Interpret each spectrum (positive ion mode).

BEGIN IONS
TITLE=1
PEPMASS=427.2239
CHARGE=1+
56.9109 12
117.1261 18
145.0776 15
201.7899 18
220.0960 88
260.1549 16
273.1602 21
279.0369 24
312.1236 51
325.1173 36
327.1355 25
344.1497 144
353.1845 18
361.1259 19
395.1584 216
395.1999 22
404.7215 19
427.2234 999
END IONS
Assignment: Ion formula probably C24H31N2O5+. This scan alone may not settle the call. Eluted at 352 s.
Peak formulas, by exact mass: 220.0960: C12H14NO3+ | 273.1602: C16H21N2O2+ | 312.1236: C18H18NO4+ | 325.1173: C18H17N2O4+ | 327.1355: C18H19N2O4+ | 344.1497: C19H22NO5+ (C5H9N lost) | 353.1845: C21H25N2O3+ (C3H6O2 lost) | 427.2234: C24H31N2O5+ precursor

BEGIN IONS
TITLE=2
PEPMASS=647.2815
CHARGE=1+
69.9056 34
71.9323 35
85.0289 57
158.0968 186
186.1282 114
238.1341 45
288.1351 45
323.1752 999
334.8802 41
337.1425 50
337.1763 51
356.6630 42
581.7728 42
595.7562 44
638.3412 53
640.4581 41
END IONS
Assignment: Precursor loses C12H20O10 to 323.1752. Fragments with one fitting formula: 158.0968 C11H12N+, 85.0289 C4H5O2+. Candidate ion formulas, none certain: C32H43N2O12+ 0.09. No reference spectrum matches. Eluted at 353 s.

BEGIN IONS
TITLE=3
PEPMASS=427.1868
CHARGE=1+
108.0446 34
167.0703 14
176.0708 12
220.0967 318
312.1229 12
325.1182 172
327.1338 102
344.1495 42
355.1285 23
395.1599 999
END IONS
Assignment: Likely formula C23H26N2O6 ([M+H]+, ion C23H27N2O6+). Eluted at 353 s.
Peak formulas, by exact mass: 220.0967: C12H14NO3+ | 325.1182: C18H17N2O4+ | 327.1338: C18H19N2O4+ | 344.1495: C19H22NO5+ (C4H5NO lost) | 395.1599: C22H23N2O5+ (CH4O lost)

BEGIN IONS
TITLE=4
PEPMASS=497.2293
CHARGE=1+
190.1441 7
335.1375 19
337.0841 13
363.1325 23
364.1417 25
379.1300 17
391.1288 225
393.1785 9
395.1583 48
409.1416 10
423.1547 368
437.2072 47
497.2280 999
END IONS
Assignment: Ion formula probably C27H33N2O7+. Eluted at 354 s.
Peak formulas, by exact mass: 363.1325: C21H19N2O4+ | 379.1300: C21H19N2O5+ | 423.1547: C23H23N2O6+ (C4H10O lost) | 437.2072: C25H29N2O5+ (C2H4O2 lost) | 497.2280: C27H33N2O7+ precursor

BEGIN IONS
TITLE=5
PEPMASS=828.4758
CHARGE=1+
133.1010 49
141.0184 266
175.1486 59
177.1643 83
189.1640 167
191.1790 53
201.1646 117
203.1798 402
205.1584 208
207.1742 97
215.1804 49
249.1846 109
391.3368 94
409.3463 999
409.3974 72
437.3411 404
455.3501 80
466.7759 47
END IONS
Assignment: [M+NH4]+ of C42H66O15; a weak lead is Spinasaponin B, CC1(C)CCC2(C(=O)O)CCC3(C)C(=CCC4C5(C)CCC(OC6OC(C(=O)O)C(O)C(OC7OC(CO)C(O)C(O)C7O)C6O)C(C)(CO)C5CCC43C)C2C1 or something close to it. Likely class: Prenol lipids. Eluted at 355 s.
Peak formulas, by exact mass: 133.1010: C10H13+ | 141.0184: C6H5O4+ | 175.1486: C13H19+ | 177.1643: C13H21+ | 189.1640: C14H21+ | 191.1790: C14H23+ | 201.1646: C15H21+ | 203.1798: C15H23+ | 205.1584: C14H21O+ | 207.1742: C14H23O+ | 215.1804: C16H23+ | 249.1846: C16H25O2+ | 391.3368: C29H43+ | 409.3463: C29H45O+ | 437.3411: C30H45O2+ | 455.3501: C30H47O3+

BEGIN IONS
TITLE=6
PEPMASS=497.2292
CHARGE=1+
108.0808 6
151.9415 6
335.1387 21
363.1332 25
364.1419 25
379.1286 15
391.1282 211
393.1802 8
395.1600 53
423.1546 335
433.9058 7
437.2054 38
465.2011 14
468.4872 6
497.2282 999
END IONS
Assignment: Ion formula probably C27H33N2O7+. Eluted at 355 s.
Peak formulas, by exact mass: 335.1387: C20H19N2O3+ | 363.1332: C21H19N2O4+ | 379.1286: C21H19N2O5+ | 395.1600: C22H23N2O5+ | 423.1546: C23H23N2O6+ (C4H10O lost) | 437.2054: C25H29N2O5+ (C2H4O2 lost) | 465.2011: C26H29N2O6+ (CH4O lost) | 497.2282: C27H33N2O7+ precursor

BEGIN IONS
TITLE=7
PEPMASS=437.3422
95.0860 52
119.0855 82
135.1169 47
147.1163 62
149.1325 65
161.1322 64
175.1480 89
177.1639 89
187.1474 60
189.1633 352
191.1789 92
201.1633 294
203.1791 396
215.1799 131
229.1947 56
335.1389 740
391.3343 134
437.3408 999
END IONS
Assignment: Ion formula C30H45O2+; adduct and structure open. Likely class: Prenol lipids. Eluted at 356 s.
Peak formulas, by exact mass: 95.0860: C7H11+ | 119.0855: C9H11+ | 135.1169: C10H15+ | 147.1163: C11H15+ | 149.1325: C11H17+ | 161.1322: C12H17+ | 175.1480: C13H19+ | 177.1639: C13H21+ | 187.1474: C14H19+ | 189.1633: C14H21+ | 191.1789: C14H23+ | 201.1633: C15H21+ | 203.1791: C15H23+ | 215.1799: C16H23+ | 229.1947: C17H25+ | 391.3343: C29H43+ (CH2O2 lost) | 437.3408: C30H45O2+ precursor

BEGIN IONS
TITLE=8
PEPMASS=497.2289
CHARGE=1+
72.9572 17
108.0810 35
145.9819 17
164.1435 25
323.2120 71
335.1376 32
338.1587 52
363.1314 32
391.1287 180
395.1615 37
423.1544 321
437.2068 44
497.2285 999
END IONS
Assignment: Ion formula probably C27H33N2O7+. Eluted at 357 s.
Peak formulas, by exact mass: 108.0810: C7H10N+ | 164.1435: C11H18N+ | 323.2120: C21H27N2O+ | 335.1376: C20H19N2O3+ | 338.1587: C17H24NO6+ | 395.1615: C22H23N2O5+ | 423.1544: C23H23N2O6+ (C4H10O lost) | 437.2068: C25H29N2O5+ (C2H4O2 lost) | 497.2285: C27H33N2O7+ precursor

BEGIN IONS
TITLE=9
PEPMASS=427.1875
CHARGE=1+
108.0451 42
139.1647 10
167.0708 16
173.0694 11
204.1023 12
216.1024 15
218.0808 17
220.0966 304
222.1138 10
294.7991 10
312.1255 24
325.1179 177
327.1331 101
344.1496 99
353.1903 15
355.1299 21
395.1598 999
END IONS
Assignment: Likely formula C23H26N2O6 ([M+H]+, ion C23H27N2O6+). Eluted at 357 s.
Peak formulas, by exact mass: 108.0451: C6H6NO+ | 220.0966: C12H14NO3+ | 325.1179: C18H17N2O4+ | 327.1331: C18H19N2O4+ | 344.1496: C19H22NO5+ (C4H5NO lost) | 395.1598: C22H23N2O5+ (CH4O lost)

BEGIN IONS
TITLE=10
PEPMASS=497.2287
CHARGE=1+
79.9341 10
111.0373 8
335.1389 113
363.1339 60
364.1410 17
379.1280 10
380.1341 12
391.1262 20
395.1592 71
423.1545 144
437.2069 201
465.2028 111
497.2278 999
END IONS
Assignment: Ion formula probably C27H33N2O7+. Eluted at 361 s.
Peak formulas, by exact mass: 335.1389: C20H19N2O3+ | 363.1339: C21H19N2O4+ | 364.1410: C18H22NO7+ | 379.1280: C21H19N2O5+ | 395.1592: C22H23N2O5+ | 423.1545: C23H23N2O6+ (C4H10O lost) | 437.2069: C25H29N2O5+ (C2H4O2 lost) | 465.2028: C26H29N2O6+ (CH4O lost) | 497.2278: C27H33N2O7+ precursor

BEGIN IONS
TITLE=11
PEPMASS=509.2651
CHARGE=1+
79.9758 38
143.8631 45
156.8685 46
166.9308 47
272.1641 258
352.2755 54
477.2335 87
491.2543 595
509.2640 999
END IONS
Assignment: Precursor loses H2O to 491.2543. Candidate ion formulas, none certain: C29H37N2O6+ 0.91. If right, neutral C29H36N2O6, [M+H]+. If C29H37N2O6+: assigned ions: 491.2543 C29H35N2O5+, 272.1641 C17H22NO2+. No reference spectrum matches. Eluted at 361 s.

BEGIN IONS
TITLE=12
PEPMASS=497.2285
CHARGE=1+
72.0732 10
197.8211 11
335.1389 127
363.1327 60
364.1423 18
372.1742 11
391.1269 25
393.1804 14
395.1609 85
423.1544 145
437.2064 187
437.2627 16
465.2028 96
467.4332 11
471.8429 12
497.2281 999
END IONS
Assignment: Ion formula probably C27H33N2O7+. Eluted at 362 s.
Peak formulas, by exact mass: 335.1389: C20H19N2O3+ | 363.1327: C21H19N2O4+ | 393.1804: C23H25N2O4+ | 395.1609: C22H23N2O5+ | 423.1544: C23H23N2O6+ (C4H10O lost) | 437.2064: C25H29N2O5+ (C2H4O2 lost) | 465.2028: C26H29N2O6+ (CH4O lost) | 497.2281: C27H33N2O7+ precursor

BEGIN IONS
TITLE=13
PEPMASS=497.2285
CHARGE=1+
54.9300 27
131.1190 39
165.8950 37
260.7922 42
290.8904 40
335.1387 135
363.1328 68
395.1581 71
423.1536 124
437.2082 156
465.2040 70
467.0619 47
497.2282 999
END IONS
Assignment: Ion formula probably C27H33N2O7+. Eluted at 363 s.
Peak formulas, by exact mass: 131.1190: C6H15N2O+ | 335.1387: C20H19N2O3+ | 363.1328: C21H19N2O4+ | 423.1536: C23H23N2O6+ (C4H10O lost) | 437.2082: C25H29N2O5+ (C2H4O2 lost) | 465.2040: C26H29N2O6+ (CH4O lost) | 497.2282: C27H33N2O7+ precursor

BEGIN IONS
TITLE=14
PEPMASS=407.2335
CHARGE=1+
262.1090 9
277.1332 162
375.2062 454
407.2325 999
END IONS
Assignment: Ion formula probably C25H31N2O3+. Eluted at 365 s.
Peak formulas, by exact mass: 277.1332: C18H17N2O+ | 375.2062: C24H27N2O2+ (CH4O lost) | 407.2325: C25H31N2O3+ precursor

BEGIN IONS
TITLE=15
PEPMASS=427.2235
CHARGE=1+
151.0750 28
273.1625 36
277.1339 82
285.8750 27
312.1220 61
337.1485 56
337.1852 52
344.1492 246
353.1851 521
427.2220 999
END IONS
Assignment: Candidate ion formulas, none certain: C24H31N2O5+ 0.29. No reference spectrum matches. Eluted at 365 s.

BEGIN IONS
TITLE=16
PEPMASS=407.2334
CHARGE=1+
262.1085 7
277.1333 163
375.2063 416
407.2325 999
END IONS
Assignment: Ion formula probably C25H31N2O3+. Eluted at 365 s.
Peak formulas, by exact mass: 277.1333: C18H17N2O+ | 375.2063: C24H27N2O2+ (CH4O lost) | 407.2325: C25H31N2O3+ precursor

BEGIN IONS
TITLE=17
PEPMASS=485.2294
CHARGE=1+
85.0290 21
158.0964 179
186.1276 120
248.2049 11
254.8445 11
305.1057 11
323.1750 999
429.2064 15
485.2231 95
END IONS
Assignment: Ion formula probably C26H33N2O7+. Eluted at 366 s.
Peak formulas, by exact mass: 158.0964: C11H12N+ | 186.1276: C13H16N+ | 323.1750: C20H23N2O2+ | 485.2231: C26H33N2O7+ precursor

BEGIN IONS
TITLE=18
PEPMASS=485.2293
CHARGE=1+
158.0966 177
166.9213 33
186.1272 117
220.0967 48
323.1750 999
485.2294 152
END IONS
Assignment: Ion formula probably C26H33N2O7+. Eluted at 367 s.
Peak formulas, by exact mass: 158.0966: C11H12N+ | 186.1272: C13H16N+ | 220.0967: C12H14NO3+ | 323.1750: C20H23N2O2+ | 485.2294: C26H33N2O7+ precursor

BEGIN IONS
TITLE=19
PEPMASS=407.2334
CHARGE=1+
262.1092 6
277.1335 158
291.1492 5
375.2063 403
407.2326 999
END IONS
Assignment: Ion formula probably C25H31N2O3+. Eluted at 367 s.
Peak formulas, by exact mass: 277.1335: C18H17N2O+ | 375.2063: C24H27N2O2+ (CH4O lost) | 407.2326: C25H31N2O3+ precursor

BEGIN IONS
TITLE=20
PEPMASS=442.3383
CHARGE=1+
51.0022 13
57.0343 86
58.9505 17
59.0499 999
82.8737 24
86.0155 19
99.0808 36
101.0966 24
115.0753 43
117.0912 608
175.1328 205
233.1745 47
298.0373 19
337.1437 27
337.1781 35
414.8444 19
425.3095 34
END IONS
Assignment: [M+NH4]+ of C21H44O8, probably PPG (7), CC(O)COC(C)COC(C)COC(C)COC(C)COC(C)COC(C)CO. Likely class: Organooxygen compounds. Eluted at 367 s.
Peak formulas, by exact mass: 57.0343: C3H5O+ | 59.0499: C3H7O+ | 115.0753: C6H11O2+ | 117.0912: C6H13O2+ | 175.1328: C9H19O3+ | 233.1745: C12H25O4+
Structure candidates for C21H44O8 [M+NH4]+, most likely first: PPG (7), CC(O)COC(C)COC(C)COC(C)COC(C)COC(C)COC(C)CO (0.86) | CC(O)COCC(C)OCC(C)OCC(C)OCC(C)OCC(C)OCC(C)O (0.03) | other (0.11)

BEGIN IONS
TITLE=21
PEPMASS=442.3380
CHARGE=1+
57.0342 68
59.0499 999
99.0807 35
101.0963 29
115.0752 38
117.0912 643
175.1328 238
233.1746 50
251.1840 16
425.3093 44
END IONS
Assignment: [M+NH4]+ of C21H44O8, probably PPG (7), CC(O)COC(C)COC(C)COC(C)COC(C)COC(C)COC(C)CO. Likely class: Organooxygen compounds. Eluted at 370 s.
Peak formulas, by exact mass: 57.0342: C3H5O+ | 59.0499: C3H7O+ | 117.0912: C6H13O2+ | 175.1328: C9H19O3+ | 233.1746: C12H25O4+ | 425.3093: C21H45O8+ (NH3 lost)
Structure candidates for C21H44O8 [M+NH4]+, most likely first: PPG (7), CC(O)COC(C)COC(C)COC(C)COC(C)COC(C)COC(C)CO (0.86) | CC(O)COCC(C)OCC(C)OCC(C)OCC(C)OCC(C)OCC(C)O (0.03) | other (0.11)

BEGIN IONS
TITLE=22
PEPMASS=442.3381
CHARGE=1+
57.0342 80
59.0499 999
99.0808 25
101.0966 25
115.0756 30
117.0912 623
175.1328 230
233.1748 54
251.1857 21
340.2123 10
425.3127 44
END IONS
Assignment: [M+NH4]+ of C21H44O8, probably PPG (7), CC(O)COC(C)COC(C)COC(C)COC(C)COC(C)COC(C)CO. Likely class: Organooxygen compounds. Eluted at 370 s.
Peak formulas, by exact mass: 57.0342: C3H5O+ | 59.0499: C3H7O+ | 117.0912: C6H13O2+ | 175.1328: C9H19O3+ | 233.1748: C12H25O4+ | 425.3127: C21H45O8+ (NH3 lost)
Structure candidates for C21H44O8 [M+NH4]+, most likely first: PPG (7), CC(O)COC(C)COC(C)COC(C)COC(C)COC(C)COC(C)CO (0.86) | CC(O)COCC(C)OCC(C)OCC(C)OCC(C)OCC(C)OCC(C)O (0.03) | other (0.11)

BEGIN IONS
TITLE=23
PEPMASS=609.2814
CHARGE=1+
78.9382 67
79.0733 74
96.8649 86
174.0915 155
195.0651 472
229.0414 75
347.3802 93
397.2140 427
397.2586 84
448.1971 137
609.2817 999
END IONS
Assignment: [M+H]+ of C33H40N2O9; best candidate, uncertain: Reserpine, COC(=O)C1C2CC3c4[nH]c5cc(OC)ccc5c4CCN3CC2CC(OC(=O)c2cc(OC)c(OC)c(OC)c2)C1OC. Eluted at 371 s.
Peak formulas, by exact mass: 174.0915: C11H12NO+ | 195.0651: C10H11O4+ | 397.2140: C23H29N2O4+ | 448.1971: C23H30NO8+ | 609.2817: C33H41N2O9+ precursor
Structure candidates for C33H40N2O9 [M+H]+, most likely first: Reserpine, COC(=O)C1C2CC3c4[nH]c5cc(OC)ccc5c4CCN3CC2CC(OC(=O)c2cc(OC)c(OC)c(OC)c2)C1OC (0.68) | Methoserpidine, COC(=O)C1C2CC3c4[nH]c5ccc(OC)cc5c4CCN3CC2CC(OC(=O)c2cc(OC)c(OC)c(OC)c2)C1OC (0.07) | other (0.25)

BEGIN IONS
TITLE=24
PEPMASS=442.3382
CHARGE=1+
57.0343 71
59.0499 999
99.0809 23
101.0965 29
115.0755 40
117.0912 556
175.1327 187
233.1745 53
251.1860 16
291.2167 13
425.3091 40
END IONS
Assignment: [M+NH4]+ of C21H44O8, probably PPG (7), CC(O)COC(C)COC(C)COC(C)COC(C)COC(C)COC(C)CO. Likely class: Organooxygen compounds. Eluted at 372 s.
Peak formulas, by exact mass: 57.0343: C3H5O+ | 59.0499: C3H7O+ | 117.0912: C6H13O2+ | 175.1327: C9H19O3+ | 233.1745: C12H25O4+
Structure candidates for C21H44O8 [M+NH4]+, most likely first: PPG (7), CC(O)COC(C)COC(C)COC(C)COC(C)COC(C)COC(C)CO (0.86) | CC(O)COCC(C)OCC(C)OCC(C)OCC(C)OCC(C)OCC(C)O (0.03) | other (0.11)

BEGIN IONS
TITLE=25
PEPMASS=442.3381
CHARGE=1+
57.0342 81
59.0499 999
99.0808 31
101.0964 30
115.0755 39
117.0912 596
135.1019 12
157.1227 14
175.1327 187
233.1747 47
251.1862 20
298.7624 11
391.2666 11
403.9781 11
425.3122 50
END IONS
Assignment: [M+NH4]+ of C21H44O8, probably PPG (7), CC(O)COC(C)COC(C)COC(C)COC(C)COC(C)COC(C)CO. Likely class: Organooxygen compounds. Eluted at 372 s.
Peak formulas, by exact mass: 57.0342: C3H5O+ | 59.0499: C3H7O+ | 117.0912: C6H13O2+ | 175.1327: C9H19O3+ | 233.1747: C12H25O4+ | 425.3122: C21H45O8+ (NH3 lost)
Structure candidates for C21H44O8 [M+NH4]+, most likely first: PPG (7), CC(O)COC(C)COC(C)COC(C)COC(C)COC(C)COC(C)CO (0.86) | CC(O)COCC(C)OCC(C)OCC(C)OCC(C)OCC(C)OCC(C)O (0.03) | other (0.11)

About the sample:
Organism or sample type: Ochrosia elliptica
MS platform: Orbitrap Fusion
Study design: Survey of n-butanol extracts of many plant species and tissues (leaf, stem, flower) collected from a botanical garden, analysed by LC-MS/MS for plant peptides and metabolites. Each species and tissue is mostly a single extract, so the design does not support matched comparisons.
Setting: botanical garden, adult live plants
Material: leaf
Study: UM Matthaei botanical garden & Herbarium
Tags: Plant peptides
